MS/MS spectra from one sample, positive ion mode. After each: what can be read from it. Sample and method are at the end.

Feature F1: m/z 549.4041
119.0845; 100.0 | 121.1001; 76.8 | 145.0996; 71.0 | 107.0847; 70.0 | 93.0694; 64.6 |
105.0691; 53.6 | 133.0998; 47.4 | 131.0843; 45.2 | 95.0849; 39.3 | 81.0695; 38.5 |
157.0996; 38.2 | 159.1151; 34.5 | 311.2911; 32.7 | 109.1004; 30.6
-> Fragments with one fitting formula: 93.0694 C7H9+, 81.0695 C6H9+. No confident formula. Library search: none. tR 9.0 min.

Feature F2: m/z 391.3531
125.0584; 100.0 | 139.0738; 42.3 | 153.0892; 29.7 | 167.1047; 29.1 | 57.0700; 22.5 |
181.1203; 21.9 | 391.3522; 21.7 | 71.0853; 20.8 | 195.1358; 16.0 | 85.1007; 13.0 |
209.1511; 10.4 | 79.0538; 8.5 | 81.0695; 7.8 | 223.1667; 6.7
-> Fragments with one fitting formula: 85.1007 C6H13+, 81.0695 C6H9+, 79.0538 C6H7+, 71.0853 C5H11+, 57.0700 C4H9+. No confident formula. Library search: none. tR 9.0 min.

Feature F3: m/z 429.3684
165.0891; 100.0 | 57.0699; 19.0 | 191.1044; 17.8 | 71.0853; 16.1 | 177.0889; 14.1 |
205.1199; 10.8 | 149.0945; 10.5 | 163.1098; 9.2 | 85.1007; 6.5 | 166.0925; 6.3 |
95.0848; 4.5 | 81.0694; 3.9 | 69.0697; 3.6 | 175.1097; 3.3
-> Fragments with one fitting formula: 85.1007 C6H13+, 71.0853 C5H11+, 57.0699 C4H9+. No confident formula. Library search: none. tR 9.0 min.

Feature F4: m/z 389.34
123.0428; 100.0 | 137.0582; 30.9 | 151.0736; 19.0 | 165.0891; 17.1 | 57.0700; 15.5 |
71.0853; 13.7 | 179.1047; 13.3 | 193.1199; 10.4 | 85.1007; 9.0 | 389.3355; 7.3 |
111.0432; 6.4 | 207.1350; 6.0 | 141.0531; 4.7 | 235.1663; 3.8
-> Fragments with one fitting formula: 85.1007 C6H13+, 71.0853 C5H11+, 57.0700 C4H9+. No confident formula. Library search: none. tR 9.0 min.

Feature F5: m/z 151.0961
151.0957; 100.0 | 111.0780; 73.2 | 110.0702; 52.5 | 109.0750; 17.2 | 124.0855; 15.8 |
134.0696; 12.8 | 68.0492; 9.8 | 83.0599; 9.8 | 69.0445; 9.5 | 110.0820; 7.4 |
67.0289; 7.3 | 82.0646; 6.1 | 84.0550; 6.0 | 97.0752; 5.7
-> Fragments with one fitting formula: 83.0599 C4H7N2+, 82.0646 C5H8N+, 69.0445 C3H5N2+, 68.0492 C4H6N+, 67.0289 C3H3N2+. No confident formula. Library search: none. tR 9.0 min.

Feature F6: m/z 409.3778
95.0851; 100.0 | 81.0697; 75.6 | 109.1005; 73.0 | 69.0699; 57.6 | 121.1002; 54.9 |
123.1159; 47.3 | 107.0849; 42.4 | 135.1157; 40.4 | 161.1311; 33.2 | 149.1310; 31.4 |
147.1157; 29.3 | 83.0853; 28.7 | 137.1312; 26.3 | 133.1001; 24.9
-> Fragments with one fitting formula: 95.0851 C7H11+, 83.0853 C6H11+, 81.0697 C6H9+, 69.0699 C5H9+. No confident formula. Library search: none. tR 9.0 min.

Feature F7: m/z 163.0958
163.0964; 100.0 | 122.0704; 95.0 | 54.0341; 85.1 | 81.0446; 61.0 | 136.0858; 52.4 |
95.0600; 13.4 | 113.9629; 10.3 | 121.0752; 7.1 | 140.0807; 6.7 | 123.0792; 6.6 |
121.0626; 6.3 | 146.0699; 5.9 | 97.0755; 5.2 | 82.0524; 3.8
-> Fragments with one fitting formula: 97.0755 C5H9N2+, 95.0600 C5H7N2+, 81.0446 C4H5N2+, 54.0341 C3H4N+. No confident formula. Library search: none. tR 9.0 min.

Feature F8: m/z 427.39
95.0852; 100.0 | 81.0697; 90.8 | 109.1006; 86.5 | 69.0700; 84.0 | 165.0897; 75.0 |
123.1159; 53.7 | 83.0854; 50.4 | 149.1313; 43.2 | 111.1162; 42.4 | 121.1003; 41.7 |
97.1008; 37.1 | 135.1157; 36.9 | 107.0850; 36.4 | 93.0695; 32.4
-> Fragments with one fitting formula: 97.1008 C7H13+, 95.0852 C7H11+, 93.0695 C7H9+, 83.0854 C6H11+, 81.0697 C6H9+, 69.0700 C5H9+. No confident formula. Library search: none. tR 9.0 min.

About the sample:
Species: Euphorbiaceae
Acquired on: Q-Exactive Plus
Preparation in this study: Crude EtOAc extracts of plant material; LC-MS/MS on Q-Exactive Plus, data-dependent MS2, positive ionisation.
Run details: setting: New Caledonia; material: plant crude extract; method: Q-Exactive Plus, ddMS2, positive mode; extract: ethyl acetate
Data set: New Caledonian Euphorbiaceae part2
MassIVE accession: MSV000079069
